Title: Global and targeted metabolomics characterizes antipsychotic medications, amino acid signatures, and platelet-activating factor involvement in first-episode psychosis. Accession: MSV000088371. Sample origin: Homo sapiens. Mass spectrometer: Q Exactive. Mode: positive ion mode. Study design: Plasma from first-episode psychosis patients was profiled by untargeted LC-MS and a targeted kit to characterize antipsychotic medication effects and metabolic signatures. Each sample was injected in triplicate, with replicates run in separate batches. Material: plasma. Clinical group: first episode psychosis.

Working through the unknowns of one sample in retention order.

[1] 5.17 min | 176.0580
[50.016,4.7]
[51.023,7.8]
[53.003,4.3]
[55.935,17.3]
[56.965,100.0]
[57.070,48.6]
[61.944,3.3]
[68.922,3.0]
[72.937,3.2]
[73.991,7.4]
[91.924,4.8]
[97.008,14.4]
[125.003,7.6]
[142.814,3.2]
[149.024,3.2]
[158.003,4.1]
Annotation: By mass alone: 57.070 C4H9+, 51.023 C4H3+.

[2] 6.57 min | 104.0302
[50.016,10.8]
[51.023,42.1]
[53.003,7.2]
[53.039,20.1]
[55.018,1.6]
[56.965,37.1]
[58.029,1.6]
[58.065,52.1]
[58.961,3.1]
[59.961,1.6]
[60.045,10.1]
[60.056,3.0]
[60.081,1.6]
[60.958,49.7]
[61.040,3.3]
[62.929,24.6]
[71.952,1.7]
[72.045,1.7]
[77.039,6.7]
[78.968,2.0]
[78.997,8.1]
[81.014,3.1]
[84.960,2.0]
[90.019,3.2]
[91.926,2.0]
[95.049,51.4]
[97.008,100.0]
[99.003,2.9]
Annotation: No annotation.

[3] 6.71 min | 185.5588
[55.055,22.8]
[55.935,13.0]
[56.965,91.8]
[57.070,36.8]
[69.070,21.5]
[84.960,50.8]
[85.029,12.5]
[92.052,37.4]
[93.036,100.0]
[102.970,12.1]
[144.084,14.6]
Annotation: No confident match or formula.
